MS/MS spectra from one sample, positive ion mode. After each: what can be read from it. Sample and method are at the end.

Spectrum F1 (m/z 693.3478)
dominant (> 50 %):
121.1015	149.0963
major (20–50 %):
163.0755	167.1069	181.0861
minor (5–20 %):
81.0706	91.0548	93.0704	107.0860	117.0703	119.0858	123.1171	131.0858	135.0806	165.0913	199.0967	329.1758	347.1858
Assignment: Tentative composition C36H53O13+. RT = 4.8 min.
Peak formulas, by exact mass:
  81.0706 C6H9+
  91.0548 C7H7+
  93.0704 C7H9+
  107.0860 C8H11+
  117.0703 C9H9+
  119.0858 C9H11+
  123.1171 C9H15+
  131.0858 C10H11+
  181.0861 C10H13O3+
  199.0967 C10H15O4+
  329.1758 C20H25O4+
  347.1858 C20H27O5+

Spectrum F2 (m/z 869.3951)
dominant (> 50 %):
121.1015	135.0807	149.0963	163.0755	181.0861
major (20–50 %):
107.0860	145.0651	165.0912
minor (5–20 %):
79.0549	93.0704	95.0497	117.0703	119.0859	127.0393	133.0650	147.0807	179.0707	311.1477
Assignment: Tentative composition C46H61O16+. RT = 4.8 min.
Peak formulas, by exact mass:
  79.0549 C6H7+
  93.0704 C7H9+
  95.0497 C6H7O+
  107.0860 C8H11+
  117.0703 C9H9+
  119.0859 C9H11+
  127.0393 C6H7O3+
  133.0650 C9H9O+
  145.0651 C10H9O+
  179.0707 C10H11O3+
  181.0861 C10H13O3+
  311.1477 C16H23O6+

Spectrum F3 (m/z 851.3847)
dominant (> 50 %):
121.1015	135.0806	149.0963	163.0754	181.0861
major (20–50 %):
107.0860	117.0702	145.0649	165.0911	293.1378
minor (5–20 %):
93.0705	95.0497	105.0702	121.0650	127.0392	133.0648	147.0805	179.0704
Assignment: By mass alone: 127.0392 C6H7O3+, 121.0650 C8H9O+, 117.0702 C9H9+, 107.0860 C8H11+, 105.0702 C8H9+, 95.0497 C6H7O+, 93.0705 C7H9+. No confident formula. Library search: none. RT = 4.8 min

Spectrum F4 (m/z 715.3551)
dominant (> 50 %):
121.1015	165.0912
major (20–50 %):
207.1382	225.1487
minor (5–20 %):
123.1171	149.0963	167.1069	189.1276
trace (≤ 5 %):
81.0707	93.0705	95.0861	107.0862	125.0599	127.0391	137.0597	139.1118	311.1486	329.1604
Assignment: By mass alone: 123.1171 C9H15+. Candidate ion formulas, none certain: C35H55O15+ (score 0.48, explains 100%). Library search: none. RT = 4.9 min

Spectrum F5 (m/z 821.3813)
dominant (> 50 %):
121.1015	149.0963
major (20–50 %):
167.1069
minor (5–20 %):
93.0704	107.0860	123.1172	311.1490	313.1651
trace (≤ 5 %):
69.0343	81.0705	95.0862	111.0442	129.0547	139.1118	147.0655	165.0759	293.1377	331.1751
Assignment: Tentative composition C38H61O19+. RT = 5.0 min.
Peak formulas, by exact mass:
  81.0705 C6H9+
  93.0704 C7H9+
  107.0860 C8H11+
  123.1172 C9H15+
  129.0547 C6H9O3+
  311.1490 C16H23O6+
  313.1651 C16H25O6+

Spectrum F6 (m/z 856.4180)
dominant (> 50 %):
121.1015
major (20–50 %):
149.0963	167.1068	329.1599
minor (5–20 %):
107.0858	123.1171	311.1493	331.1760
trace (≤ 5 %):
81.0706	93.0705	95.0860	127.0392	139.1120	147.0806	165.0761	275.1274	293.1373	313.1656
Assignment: By mass alone: 123.1171 C9H15+, 107.0858 C8H11+. No confident formula. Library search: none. RT = 5.0 min

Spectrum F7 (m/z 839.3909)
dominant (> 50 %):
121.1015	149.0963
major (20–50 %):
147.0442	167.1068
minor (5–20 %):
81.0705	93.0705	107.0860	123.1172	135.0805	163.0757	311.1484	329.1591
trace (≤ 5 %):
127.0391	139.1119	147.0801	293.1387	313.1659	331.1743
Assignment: By mass alone: 123.1172 C9H15+, 107.0860 C8H11+, 93.0705 C7H9+, 81.0705 C6H9+. No confident formula. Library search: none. RT = 5.0 min

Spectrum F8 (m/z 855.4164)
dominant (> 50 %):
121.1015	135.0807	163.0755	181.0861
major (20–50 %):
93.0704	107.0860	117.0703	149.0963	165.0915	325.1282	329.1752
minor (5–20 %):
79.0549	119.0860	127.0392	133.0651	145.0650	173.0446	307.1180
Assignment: By mass alone: 127.0392 C6H7O3+, 119.0860 C9H11+, 117.0703 C9H9+, 107.0860 C8H11+, 93.0704 C7H9+, 79.0549 C6H7+. No confident formula. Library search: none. RT = 5.1 min

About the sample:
Sample origin: Penstemon hirsutus
Mass spectrometer: Orbitrap Fusion
Study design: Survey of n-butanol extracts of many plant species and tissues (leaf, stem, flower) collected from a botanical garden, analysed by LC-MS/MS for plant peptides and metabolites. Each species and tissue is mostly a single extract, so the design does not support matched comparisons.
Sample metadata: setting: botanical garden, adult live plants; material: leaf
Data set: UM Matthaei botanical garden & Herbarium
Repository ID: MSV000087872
